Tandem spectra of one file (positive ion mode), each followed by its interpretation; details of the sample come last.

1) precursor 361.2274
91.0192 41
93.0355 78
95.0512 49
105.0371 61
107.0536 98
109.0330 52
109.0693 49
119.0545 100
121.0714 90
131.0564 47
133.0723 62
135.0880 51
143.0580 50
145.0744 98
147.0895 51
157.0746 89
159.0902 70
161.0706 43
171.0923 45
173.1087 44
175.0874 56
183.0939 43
No confident formula. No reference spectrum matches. It comes off at 5.8 min.

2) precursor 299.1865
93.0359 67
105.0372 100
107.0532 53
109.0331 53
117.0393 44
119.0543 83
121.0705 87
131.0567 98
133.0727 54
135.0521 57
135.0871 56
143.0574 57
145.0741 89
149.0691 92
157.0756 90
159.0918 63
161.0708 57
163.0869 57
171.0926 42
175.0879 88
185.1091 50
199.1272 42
Fragments with one fitting formula: 157.0756 C10H9N2+. No confident formula. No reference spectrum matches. It comes off at 6.0 min.

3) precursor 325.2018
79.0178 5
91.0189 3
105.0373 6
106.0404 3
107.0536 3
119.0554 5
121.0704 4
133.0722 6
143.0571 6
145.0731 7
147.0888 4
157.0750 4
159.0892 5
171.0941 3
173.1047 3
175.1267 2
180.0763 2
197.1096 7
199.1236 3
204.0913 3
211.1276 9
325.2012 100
Fragments with one fitting formula: 79.0178 C5H3O+. No confident formula. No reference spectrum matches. It comes off at 6.4 min.

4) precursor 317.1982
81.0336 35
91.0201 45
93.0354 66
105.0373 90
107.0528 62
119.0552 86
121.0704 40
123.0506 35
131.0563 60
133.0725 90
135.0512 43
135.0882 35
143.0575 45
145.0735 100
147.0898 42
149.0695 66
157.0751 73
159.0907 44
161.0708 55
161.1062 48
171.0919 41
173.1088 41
Fragments with one fitting formula: 81.0336 C5H5O+. No confident formula. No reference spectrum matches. It comes off at 6.1 min.

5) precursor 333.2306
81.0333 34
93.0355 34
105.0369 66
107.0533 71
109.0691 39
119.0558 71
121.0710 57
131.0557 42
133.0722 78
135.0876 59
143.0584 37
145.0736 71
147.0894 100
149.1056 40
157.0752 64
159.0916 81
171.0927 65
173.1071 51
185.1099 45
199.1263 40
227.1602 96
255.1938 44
Fragments with one fitting formula: 81.0333 C5H5O+. No confident formula. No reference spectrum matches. It comes off at 6.3 min.

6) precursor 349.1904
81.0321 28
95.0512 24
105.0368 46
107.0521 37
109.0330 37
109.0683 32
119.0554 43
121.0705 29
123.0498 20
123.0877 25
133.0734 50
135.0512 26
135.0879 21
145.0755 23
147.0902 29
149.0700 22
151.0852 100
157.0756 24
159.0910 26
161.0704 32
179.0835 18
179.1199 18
Fragments with one fitting formula: 157.0756 C10H9N2+. No confident formula. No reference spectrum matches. It comes off at 5.8 min.

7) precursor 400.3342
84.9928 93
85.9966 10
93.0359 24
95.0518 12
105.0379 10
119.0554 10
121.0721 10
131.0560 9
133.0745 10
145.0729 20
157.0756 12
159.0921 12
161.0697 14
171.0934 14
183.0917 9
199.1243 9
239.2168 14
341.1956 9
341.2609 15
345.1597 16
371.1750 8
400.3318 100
Losses from the precursor: C3H9N to 341.2609. Fragments with one fitting formula: 157.0756 C10H9N2+. No confident formula. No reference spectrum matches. It comes off at 5.9 min.

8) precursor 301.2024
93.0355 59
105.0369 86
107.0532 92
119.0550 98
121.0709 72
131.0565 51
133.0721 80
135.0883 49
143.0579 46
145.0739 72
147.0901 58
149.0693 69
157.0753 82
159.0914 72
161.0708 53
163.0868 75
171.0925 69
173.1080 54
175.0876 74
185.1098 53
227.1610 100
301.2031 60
No confident formula. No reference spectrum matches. It comes off at 6.2 min.

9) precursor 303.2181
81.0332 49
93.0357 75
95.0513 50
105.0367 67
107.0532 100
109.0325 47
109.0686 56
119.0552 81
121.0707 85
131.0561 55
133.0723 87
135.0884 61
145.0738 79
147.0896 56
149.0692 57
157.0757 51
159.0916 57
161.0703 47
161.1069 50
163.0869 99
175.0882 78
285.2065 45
Losses from the precursor: H2O to 285.2065. Fragments with one fitting formula: 161.1069 C10H13N2+, 157.0757 C10H9N2+, 81.0332 C5H5O+. No confident formula. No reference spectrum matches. It comes off at 6.1 min.

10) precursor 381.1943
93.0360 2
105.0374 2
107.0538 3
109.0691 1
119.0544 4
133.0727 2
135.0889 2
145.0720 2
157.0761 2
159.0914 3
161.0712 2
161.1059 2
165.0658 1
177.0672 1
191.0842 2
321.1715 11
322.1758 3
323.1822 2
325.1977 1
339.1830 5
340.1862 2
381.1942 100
Losses from the precursor: C2H2O to 339.1830, C2H4O2 to 321.1715. Fragments with one fitting formula: 157.0761 C10H9N2+. No confident formula. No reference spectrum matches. It comes off at 5.9 min.

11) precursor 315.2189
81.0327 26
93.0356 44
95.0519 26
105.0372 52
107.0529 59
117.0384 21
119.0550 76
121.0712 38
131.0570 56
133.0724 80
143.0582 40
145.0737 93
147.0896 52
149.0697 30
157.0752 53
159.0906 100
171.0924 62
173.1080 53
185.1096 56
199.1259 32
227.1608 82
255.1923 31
No confident formula. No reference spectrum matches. It comes off at 6.3 min.

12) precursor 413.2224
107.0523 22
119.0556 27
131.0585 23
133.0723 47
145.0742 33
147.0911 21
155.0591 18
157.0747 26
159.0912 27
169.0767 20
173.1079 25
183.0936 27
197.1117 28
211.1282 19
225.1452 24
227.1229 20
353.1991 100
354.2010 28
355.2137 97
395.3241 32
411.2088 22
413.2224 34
No confident formula. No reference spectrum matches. It comes off at 5.8 min.

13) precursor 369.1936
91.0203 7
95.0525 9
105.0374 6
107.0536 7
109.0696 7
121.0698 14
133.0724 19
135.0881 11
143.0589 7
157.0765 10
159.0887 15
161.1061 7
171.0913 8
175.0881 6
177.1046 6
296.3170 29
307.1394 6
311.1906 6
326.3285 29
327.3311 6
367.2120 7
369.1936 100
Fragments with one fitting formula: 157.0765 C10H9N2+. No confident formula. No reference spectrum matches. It comes off at 6.0 min.

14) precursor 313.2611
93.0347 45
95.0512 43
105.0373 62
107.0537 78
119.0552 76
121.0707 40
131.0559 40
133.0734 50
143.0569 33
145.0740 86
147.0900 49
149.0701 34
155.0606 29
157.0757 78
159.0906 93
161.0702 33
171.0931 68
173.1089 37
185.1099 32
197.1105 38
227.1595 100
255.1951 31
No confident formula. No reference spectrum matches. It comes off at 5.8 min.

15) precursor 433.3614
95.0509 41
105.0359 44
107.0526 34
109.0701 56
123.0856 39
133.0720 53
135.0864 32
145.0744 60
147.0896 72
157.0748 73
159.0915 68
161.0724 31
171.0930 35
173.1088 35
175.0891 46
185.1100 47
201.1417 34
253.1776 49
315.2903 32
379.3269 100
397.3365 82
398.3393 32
No confident formula. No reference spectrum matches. It comes off at 6.2 min.

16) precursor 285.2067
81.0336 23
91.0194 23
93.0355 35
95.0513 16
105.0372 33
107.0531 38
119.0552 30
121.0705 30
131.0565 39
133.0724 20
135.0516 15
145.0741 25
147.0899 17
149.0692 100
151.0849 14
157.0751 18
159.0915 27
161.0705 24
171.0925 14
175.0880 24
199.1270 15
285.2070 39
Fragments with one fitting formula: 81.0336 C5H5O+. No confident formula. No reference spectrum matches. It comes off at 6.3 min.

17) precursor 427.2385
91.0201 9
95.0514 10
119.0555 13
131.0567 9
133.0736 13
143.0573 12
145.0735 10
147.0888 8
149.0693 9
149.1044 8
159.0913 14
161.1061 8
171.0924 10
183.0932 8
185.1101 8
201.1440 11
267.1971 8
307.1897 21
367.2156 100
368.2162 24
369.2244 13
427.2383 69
Losses from the precursor: C2H4O2 to 367.2156. No confident formula. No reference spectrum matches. It comes off at 5.8 min.

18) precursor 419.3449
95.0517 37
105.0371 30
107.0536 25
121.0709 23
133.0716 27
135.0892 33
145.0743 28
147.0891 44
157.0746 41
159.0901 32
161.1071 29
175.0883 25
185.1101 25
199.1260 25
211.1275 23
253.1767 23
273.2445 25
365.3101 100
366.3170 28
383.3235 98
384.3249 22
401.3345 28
Losses from the precursor: H2O to 401.3345, 2 H2O to 383.3235. Fragments with one fitting formula: 161.1071 C10H13N2+. No confident formula. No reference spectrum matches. It comes off at 5.9 min.

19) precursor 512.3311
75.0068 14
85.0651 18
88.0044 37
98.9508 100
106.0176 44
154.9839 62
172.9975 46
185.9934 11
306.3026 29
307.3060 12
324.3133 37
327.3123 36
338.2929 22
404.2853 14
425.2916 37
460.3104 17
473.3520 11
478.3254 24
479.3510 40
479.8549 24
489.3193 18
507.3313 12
Fragments with one fitting formula: 85.0651 C5H9O+. No confident formula. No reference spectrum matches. It comes off at 6.1 min.

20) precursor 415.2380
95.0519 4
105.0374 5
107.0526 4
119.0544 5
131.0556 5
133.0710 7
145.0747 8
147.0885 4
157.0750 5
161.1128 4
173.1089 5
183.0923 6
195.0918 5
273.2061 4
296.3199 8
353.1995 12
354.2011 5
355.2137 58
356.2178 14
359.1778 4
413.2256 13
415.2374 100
No confident formula. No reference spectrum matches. It comes off at 5.8 min.

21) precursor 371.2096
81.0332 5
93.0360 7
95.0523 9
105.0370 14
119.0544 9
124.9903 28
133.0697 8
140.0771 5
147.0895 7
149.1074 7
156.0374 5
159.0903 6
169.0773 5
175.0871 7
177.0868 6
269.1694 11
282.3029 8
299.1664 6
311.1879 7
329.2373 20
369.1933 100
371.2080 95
Fragments with one fitting formula: 149.1074 C9H13N2+, 81.0332 C5H5O+. Tentative formulas, best first: C18H32N2O4P+ (score 0.12, explains 50%). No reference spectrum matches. It comes off at 5.9 min.

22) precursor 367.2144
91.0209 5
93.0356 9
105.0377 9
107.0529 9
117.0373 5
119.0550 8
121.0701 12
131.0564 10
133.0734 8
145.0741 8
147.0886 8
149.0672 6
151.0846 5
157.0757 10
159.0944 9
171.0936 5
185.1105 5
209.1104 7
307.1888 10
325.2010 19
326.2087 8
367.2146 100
Fragments with one fitting formula: 157.0757 C10H9N2+. No confident formula. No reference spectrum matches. It comes off at 6.3 min.

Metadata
Source: Sarcophyton glaucum
Instrument: maXis
Sample: extract: dichloromethane-methanol (1:1); material: soft coral crude extract; strain: S. glaucum clade D; setting: Turtle Cove; latitude and longitude as deposited: 7.08 N, 134.26 E; method: C18 reverse phase, ESI positive, maXis
Project: Sarcophyton coral samples from Palau
Repository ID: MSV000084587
